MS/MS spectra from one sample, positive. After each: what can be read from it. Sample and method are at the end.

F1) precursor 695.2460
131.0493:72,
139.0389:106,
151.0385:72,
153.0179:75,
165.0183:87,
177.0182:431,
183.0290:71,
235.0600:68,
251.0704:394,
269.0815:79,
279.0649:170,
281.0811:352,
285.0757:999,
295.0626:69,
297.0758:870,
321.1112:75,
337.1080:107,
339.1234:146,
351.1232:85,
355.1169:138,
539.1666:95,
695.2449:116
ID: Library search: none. Candidate ion formulas, none certain: C35H39N2O13+, score 0.16; C28H43N2O18+, score 0.08. Retention time: 467 s.

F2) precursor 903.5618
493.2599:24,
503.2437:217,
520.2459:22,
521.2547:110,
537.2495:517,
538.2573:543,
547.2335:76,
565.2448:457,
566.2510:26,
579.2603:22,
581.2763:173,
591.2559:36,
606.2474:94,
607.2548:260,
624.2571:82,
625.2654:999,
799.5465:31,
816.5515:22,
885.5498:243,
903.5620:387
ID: [M+H]+ of C55H74N4O7; a weak lead is C=Cc1c(C)c2cc3nc(c4c5nc(cc6[nH]c(cc1[nH]2)c(C)c6CC)C(C)=C5C(=O)OC4(O)C(=O)OC)C(CCC(=O)OCC=C(C)CCCC(C)CCCC(C)CCCC(C)C)C3C or something close to it. Class: Tetrapyrroles and derivatives. Confidence 0.63. Retention time: 468 s.
Assigned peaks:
- 537.2495 C32H33N4O4+
- 547.2335 C33H31N4O4+
- 565.2448 C33H33N4O5+
- 581.2763 C34H37N4O5+
- 606.2474 C37H36NO7+
- 607.2548 C35H35N4O6+
- 625.2654 C35H37N4O7+
- 885.5498 C55H73N4O6+ loss of H2O
- 903.5620 C55H75N4O7+ (precursor)
Candidates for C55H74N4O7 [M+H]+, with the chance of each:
- C=Cc1c(C)c2cc3nc(c4c5nc(cc6[nH]c(cc1[nH]2)c(C)c6CC)C(C)=C5C(=O)OC4(O)C(=O)OC)C(CCC(=O)OCC=C(C)CCCC(C)CCCC(C)CCCC(C)C)C3C 0.63
- none of these 0.37

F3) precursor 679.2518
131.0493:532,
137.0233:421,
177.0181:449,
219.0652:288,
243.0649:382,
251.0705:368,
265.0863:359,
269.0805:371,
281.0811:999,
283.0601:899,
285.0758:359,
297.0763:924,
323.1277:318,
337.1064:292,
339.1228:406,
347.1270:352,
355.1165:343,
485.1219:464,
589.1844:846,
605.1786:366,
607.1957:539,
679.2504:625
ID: Ion C32H45ClNaO12+, likely [M+Na]+ of C32H45ClO12; structure open. This scan alone may not settle the call. Confidence 0.75. Retention time: 468 s.
Assigned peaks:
- 131.0493 C9H7O+
- 137.0233 C7H5O3+
- 177.0181 C9H5O4+
- 219.0652 C12H11O4+
- 243.0649 C14H11O4+
- 251.0705 C16H11O3+
- 265.0863 C17H13O3+
- 281.0811 C17H13O4+
- 283.0601 C16H11O5+
- 285.0758 C16H13O5+
- 297.0763 C17H13O5+
- 485.1219 C22H26ClO10+
- 605.1786 C28H35ClNaO11+ loss of C4H10O
- 679.2504 C32H45ClNaO12+ (precursor)

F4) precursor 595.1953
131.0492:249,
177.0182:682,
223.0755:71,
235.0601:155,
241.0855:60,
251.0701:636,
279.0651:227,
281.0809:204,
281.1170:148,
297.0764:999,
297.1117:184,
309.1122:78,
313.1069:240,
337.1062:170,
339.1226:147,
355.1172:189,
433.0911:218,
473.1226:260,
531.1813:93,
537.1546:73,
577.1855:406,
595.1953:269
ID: Ion formula probably C35H31O9+. This scan alone may not settle the call. Confidence 0.76. Retention time: 468 s.
Assigned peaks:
- 131.0492 C9H7O+
- 177.0182 C9H5O4+
- 223.0755 C15H11O2+
- 235.0601 C12H11O5+
- 241.0855 C15H13O3+
- 251.0701 C16H11O3+
- 279.0651 C17H11O4+
- 281.0809 C17H13O4+
- 281.1170 C18H17O3+
- 297.0764 C17H13O5+
- 297.1117 C18H17O4+
- 309.1122 C19H17O4+
- 313.1069 C18H17O5+
- 337.1062 C20H17O5+
- 339.1226 C20H19O5+
- 355.1172 C20H19O6+
- 433.0911 C24H17O8+
- 473.1226 C27H21O8+
- 531.1813 C34H27O6+ loss of CH2O2 + H2O
- 537.1546 C32H25O8+ loss of C3H6O
- 577.1855 C35H29O8+ loss of H2O
- 595.1953 C35H31O9+ (precursor)

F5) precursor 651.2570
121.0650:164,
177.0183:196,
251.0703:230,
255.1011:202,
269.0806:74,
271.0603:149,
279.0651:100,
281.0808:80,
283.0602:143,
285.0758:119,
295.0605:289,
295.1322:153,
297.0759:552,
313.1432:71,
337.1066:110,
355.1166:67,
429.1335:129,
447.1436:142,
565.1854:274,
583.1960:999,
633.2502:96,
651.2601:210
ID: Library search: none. Candidate ion formulas, none certain: C39H39O9+, score 0.51; C37H40NaO9+, score 0.09. The first would be C39H38O9 as [M+H]+. Under C39H39O9+: fragment formulas: 633.2502 C39H37O8+, 583.1960 C34H31O9+, 565.1854 C34H29O8+, 447.1436 C26H23O7+, 429.1335 C26H21O6+, 355.1166 C20H19O6+, 337.1066 C20H17O5+, 313.1432 C19H21O4+, 297.0759 C17H13O5+, 295.1322 C19H19O3+, 295.0605 C17H11O5+, 285.0758 C16H13O5+, 283.0602 C16H11O5+, 281.0808 C17H13O4+, 279.0651 C17H11O4+, 271.0603 C15H11O5+, 269.0806 C16H13O4+, 255.1011 C16H15O3+, 251.0703 C16H11O3+, 177.0183 C9H5O4+, 121.0650 C8H9O+. Mass differences fit C5H8 to 583.1960. Retention time: 468 s.

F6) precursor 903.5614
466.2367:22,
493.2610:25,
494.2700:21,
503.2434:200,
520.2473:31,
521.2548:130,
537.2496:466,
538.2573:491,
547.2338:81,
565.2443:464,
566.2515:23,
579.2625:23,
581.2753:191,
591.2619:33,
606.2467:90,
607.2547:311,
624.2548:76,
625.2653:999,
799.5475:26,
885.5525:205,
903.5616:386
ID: [M+H]+ of C55H74N4O7; a weak lead is C=Cc1c(C)c2cc3nc(c4c5nc(cc6[nH]c(cc1[nH]2)c(C)c6CC)C(C)=C5C(=O)OC4(O)C(=O)OC)C(CCC(=O)OCC=C(C)CCCC(C)CCCC(C)CCCC(C)C)C3C or something close to it. Class: Tetrapyrroles and derivatives. Confidence 0.63. Retention time: 469 s.
Assigned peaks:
- 537.2496 C32H33N4O4+
- 547.2338 C33H31N4O4+
- 565.2443 C33H33N4O5+
- 581.2753 C34H37N4O5+
- 606.2467 C37H36NO7+
- 607.2547 C35H35N4O6+
- 625.2653 C35H37N4O7+
- 885.5525 C55H73N4O6+ loss of H2O
- 903.5616 C55H75N4O7+ (precursor)
Candidates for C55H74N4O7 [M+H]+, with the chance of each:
- C=Cc1c(C)c2cc3nc(c4c5nc(cc6[nH]c(cc1[nH]2)c(C)c6CC)C(C)=C5C(=O)OC4(O)C(=O)OC)C(CCC(=O)OCC=C(C)CCCC(C)CCCC(C)CCCC(C)C)C3C 0.63
- none of these 0.37

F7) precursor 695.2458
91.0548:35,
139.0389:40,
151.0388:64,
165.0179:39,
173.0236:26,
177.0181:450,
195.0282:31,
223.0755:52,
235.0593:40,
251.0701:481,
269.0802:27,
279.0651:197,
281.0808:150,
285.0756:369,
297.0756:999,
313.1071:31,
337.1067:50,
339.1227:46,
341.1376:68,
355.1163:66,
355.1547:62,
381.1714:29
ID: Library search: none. Candidate ion formulas, none certain: C40H39O11+, score 0.10. Retention time: 469 s.

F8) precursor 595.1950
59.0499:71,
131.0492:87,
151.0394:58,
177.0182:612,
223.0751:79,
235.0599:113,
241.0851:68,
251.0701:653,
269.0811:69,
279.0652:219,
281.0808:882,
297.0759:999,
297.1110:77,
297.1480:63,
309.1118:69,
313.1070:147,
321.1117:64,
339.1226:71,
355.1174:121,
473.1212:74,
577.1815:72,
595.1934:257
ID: Ion formula probably C35H31O9+. This scan alone may not settle the call. Confidence 0.76. Retention time: 469 s.
Assigned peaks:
- 59.0499 C3H7O+
- 131.0492 C9H7O+
- 151.0394 C8H7O3+
- 177.0182 C9H5O4+
- 223.0751 C15H11O2+
- 235.0599 C12H11O5+
- 241.0851 C15H13O3+
- 251.0701 C16H11O3+
- 269.0811 C16H13O4+
- 279.0652 C17H11O4+
- 281.0808 C17H13O4+
- 297.0759 C17H13O5+
- 297.1110 C18H17O4+
- 297.1480 C19H21O3+
- 309.1118 C19H17O4+
- 313.1070 C18H17O5+
- 321.1117 C20H17O4+
- 339.1226 C20H19O5+
- 355.1174 C20H19O6+
- 473.1212 C27H21O8+
- 595.1934 C35H31O9+ (precursor)

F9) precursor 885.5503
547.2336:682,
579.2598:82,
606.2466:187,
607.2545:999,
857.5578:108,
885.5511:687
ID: [M+H]+ of C55H72N4O6; a weak lead is Pheophytin-b, C=Cc1c(C)c2cc3nc(c4c5[nH]c(cc6nc(cc1[nH]2)C(C=O)=C6CC)c(C)c5C(=O)C4C(=O)OC)C(CCC(=O)OCC=C(C)CCCC(C)CCCC(C)CCCC(C)C)C3C or something close to it. Class: Tetrapyrroles and derivatives. Confidence 0.67. Retention time: 469 s.
Assigned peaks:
- 547.2336 C33H31N4O4+
- 579.2598 C34H35N4O5+
- 606.2466 C35H34N4O6+•
- 607.2545 C35H35N4O6+
- 857.5578 C54H73N4O5+ loss of CO
- 885.5511 C55H73N4O6+ (precursor)
Candidates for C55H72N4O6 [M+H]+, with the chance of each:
- Pheophytin-b, C=Cc1c(C)c2cc3nc(c4c5[nH]c(cc6nc(cc1[nH]2)C(C=O)=C6CC)c(C)c5C(=O)C4C(=O)OC)C(CCC(=O)OCC=C(C)CCCC(C)CCCC(C)CCCC(C)C)C3C 0.67
- none of these 0.33

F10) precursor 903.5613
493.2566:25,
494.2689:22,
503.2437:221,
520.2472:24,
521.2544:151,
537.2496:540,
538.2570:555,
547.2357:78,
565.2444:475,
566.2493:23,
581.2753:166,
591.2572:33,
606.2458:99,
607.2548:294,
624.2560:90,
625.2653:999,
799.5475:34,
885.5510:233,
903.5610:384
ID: [M+H]+ of C55H74N4O7; a weak lead is C=Cc1c(C)c2cc3nc(c4c5nc(cc6[nH]c(cc1[nH]2)c(C)c6CC)C(C)=C5C(=O)OC4(O)C(=O)OC)C(CCC(=O)OCC=C(C)CCCC(C)CCCC(C)CCCC(C)C)C3C or something close to it. Class: Tetrapyrroles and derivatives. Confidence 0.63. Retention time: 470 s.
Assigned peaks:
- 537.2496 C32H33N4O4+
- 547.2357 C33H31N4O4+
- 565.2444 C33H33N4O5+
- 581.2753 C34H37N4O5+
- 606.2458 C37H36NO7+
- 607.2548 C35H35N4O6+
- 625.2653 C35H37N4O7+
- 885.5510 C55H73N4O6+ loss of H2O
- 903.5610 C55H75N4O7+ (precursor)
Candidates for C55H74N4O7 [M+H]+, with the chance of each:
- C=Cc1c(C)c2cc3nc(c4c5nc(cc6[nH]c(cc1[nH]2)c(C)c6CC)C(C)=C5C(=O)OC4(O)C(=O)OC)C(CCC(=O)OCC=C(C)CCCC(C)CCCC(C)CCCC(C)C)C3C 0.63
- none of these 0.37

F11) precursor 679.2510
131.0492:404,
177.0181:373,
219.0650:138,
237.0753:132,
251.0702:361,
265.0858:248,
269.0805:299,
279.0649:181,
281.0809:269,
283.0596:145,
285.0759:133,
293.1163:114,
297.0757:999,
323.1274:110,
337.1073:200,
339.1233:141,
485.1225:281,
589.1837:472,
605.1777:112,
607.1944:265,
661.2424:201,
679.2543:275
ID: Ion C32H45ClNaO12+, likely [M+Na]+ of C32H45ClO12; structure open. This scan alone may not settle the call. Confidence 0.79. Retention time: 470 s.
Assigned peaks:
- 131.0492 C9H7O+
- 177.0181 C9H5O4+
- 219.0650 C12H11O4+
- 237.0753 C12H13O5+
- 251.0702 C16H11O3+
- 265.0858 C17H13O3+
- 281.0809 C17H13O4+
- 285.0759 C16H13O5+
- 297.0757 C17H13O5+
- 337.1073 C20H17O5+
- 339.1233 C20H19O5+
- 485.1225 C22H26ClO10+
- 605.1777 C28H35ClNaO11+ loss of C4H10O
- 661.2424 C32H43ClNaO11+ loss of H2O
- 679.2543 C32H45ClNaO12+ (precursor)

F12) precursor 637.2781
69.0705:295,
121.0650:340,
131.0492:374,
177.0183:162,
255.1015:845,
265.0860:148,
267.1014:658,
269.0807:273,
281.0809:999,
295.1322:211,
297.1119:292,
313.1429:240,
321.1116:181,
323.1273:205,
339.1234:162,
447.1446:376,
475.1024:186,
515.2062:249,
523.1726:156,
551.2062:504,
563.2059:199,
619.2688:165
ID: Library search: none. Candidate ion formulas, none certain: C39H41O8+, score 0.50. Mass differences fit H2O to 619.2688. By mass alone: 69.0705 C5H9+. Retention time: 470 s.

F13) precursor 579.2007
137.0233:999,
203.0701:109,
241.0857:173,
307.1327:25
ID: The ion is C35H31O8+. This scan alone may not settle the call. Confidence 0.94. Retention time: 471 s.
Assigned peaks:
- 137.0233 C7H5O3+
- 203.0701 C12H11O3+
- 241.0857 C15H13O3+

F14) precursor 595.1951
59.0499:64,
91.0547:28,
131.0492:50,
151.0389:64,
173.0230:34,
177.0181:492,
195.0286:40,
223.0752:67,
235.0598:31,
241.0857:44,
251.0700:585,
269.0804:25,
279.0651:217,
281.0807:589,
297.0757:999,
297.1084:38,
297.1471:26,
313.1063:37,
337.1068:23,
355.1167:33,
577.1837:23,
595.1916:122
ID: Ion formula probably C35H31O9+. This scan alone may not settle the call. Confidence 0.76. Retention time: 471 s.
Assigned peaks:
- 59.0499 C3H7O+
- 131.0492 C9H7O+
- 151.0389 C8H7O3+
- 177.0181 C9H5O4+
- 223.0752 C15H11O2+
- 241.0857 C15H13O3+
- 251.0700 C16H11O3+
- 279.0651 C17H11O4+
- 281.0807 C17H13O4+
- 297.0757 C17H13O5+
- 595.1916 C35H31O9+ (precursor)

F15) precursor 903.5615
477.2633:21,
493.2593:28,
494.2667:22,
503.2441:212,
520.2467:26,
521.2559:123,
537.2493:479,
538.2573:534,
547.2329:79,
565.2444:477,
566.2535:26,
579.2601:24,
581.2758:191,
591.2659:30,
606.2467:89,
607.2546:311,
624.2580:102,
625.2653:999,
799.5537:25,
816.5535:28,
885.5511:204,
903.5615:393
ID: [M+H]+ of C55H74N4O7; a weak lead is C=Cc1c(C)c2cc3nc(c4c5nc(cc6[nH]c(cc1[nH]2)c(C)c6CC)C(C)=C5C(=O)OC4(O)C(=O)OC)C(CCC(=O)OCC=C(C)CCCC(C)CCCC(C)CCCC(C)C)C3C or something close to it. Class: Tetrapyrroles and derivatives. Confidence 0.63. Retention time: 471 s.
Assigned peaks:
- 537.2493 C32H33N4O4+
- 547.2329 C33H31N4O4+
- 565.2444 C33H33N4O5+
- 581.2758 C34H37N4O5+
- 606.2467 C37H36NO7+
- 607.2546 C35H35N4O6+
- 624.2580 C35H36N4O7+•
- 625.2653 C35H37N4O7+
- 885.5511 C55H73N4O6+ loss of H2O
- 903.5615 C55H75N4O7+ (precursor)
Candidates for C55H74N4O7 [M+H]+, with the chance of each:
- C=Cc1c(C)c2cc3nc(c4c5nc(cc6[nH]c(cc1[nH]2)c(C)c6CC)C(C)=C5C(=O)OC4(O)C(=O)OC)C(CCC(=O)OCC=C(C)CCCC(C)CCCC(C)CCCC(C)C)C3C 0.63
- none of these 0.37

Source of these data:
Species: Glycyrrhiza lepidota
Instrument: Orbitrap Fusion
This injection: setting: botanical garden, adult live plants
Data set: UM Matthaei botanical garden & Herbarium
Tags: Plant peptides
